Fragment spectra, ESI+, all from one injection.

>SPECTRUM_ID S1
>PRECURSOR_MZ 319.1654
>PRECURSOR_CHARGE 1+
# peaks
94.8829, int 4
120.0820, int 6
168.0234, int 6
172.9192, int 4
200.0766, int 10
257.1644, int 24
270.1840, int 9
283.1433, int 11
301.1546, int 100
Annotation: Ranked ion formulas (unconfirmed): C17H23N2O4+ 0.54. The first would be C17H22N2O4 as [M+H]+. Under C17H23N2O4+: fragments: 301.1546 C17H21N2O3+, 283.1433 C17H19N2O2+, 257.1644 C16H21N2O+. Neutral losses: H2O to 301.1546, 2 H2O to 283.1433. Eluted at 366 s.

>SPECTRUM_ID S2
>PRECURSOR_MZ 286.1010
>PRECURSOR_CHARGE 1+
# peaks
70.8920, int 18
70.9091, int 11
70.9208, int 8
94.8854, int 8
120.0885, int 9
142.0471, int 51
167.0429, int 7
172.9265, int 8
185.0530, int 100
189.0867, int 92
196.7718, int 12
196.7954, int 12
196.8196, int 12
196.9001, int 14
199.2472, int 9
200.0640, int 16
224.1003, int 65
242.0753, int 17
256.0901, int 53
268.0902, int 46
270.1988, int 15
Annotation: Neutral losses: H2O to 268.0902, CH2O to 256.0901. Eluted at 59 s.

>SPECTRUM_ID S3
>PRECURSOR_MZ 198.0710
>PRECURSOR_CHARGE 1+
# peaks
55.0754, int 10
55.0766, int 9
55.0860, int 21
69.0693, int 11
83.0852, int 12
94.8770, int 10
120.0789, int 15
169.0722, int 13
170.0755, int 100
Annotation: Neutral losses: CO to 170.0755. Eluted at 147 s.

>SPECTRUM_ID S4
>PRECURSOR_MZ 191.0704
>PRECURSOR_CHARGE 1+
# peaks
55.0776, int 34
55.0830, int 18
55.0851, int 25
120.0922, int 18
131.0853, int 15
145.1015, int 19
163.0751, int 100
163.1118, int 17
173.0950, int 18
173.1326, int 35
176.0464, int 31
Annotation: Best ion formula, uncertain: C11H11O3+. The call may need more than this one scan. Much of the strong signal is not assigned to this ion. Eluted at 347 s.

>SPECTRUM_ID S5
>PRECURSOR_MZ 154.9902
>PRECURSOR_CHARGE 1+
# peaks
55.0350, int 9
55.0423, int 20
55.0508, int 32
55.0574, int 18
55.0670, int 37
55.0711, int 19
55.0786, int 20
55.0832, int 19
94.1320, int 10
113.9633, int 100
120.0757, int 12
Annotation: Likely inorganic or metal-containing ion. A better scan would help confirm this. Eluted at 720 s.

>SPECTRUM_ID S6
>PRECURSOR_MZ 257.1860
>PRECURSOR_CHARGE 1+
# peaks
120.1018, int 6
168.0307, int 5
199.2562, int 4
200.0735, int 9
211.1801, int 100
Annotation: Best ion formula, uncertain: C13H25N2O3+. Eluted at 258 s.
Fragment ions: 211.1801: C12H23N2O+ loss of CH2O2 | 120.1018: C5H14NO2+

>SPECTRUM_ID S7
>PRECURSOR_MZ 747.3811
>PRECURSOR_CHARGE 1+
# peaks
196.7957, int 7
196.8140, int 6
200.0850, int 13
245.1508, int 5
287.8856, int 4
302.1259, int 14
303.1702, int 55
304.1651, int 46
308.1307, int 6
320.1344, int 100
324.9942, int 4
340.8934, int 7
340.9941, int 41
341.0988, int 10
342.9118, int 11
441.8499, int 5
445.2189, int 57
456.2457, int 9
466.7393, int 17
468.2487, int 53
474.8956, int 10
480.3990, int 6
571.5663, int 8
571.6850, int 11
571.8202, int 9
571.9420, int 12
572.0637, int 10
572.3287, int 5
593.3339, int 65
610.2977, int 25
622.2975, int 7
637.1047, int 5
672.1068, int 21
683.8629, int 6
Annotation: Ranked ion formulas (unconfirmed): C40H56N2NaO10+ 0.08. Eluted at 433 s.

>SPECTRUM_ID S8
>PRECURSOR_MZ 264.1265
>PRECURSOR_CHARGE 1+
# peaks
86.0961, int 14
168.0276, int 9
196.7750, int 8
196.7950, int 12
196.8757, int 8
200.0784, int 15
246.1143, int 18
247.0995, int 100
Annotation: Best ion formula, uncertain: C11H22NO4S+. Eluted at 359 s.
Fragment ions: 247.0995: C11H19O4S+ loss of NH3 | 246.1143: C11H20NO3S+ loss of H2O | 86.0961: C5H12N+
Structure candidates for C11H18O4S [M+NH4]+, most likely first: COS(=O)(=O)CC12CCC(CC1=O)C2(C)C, p=0.30 | none of these, p=0.70

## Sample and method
Organism or sample type: Homo sapiens
Acquired on: LTQ Orbitrap
Treatment: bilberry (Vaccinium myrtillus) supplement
Method: positive ionization, DDA, LTQ Orbitrap
Time: 30 min
Material: urine
Dataset: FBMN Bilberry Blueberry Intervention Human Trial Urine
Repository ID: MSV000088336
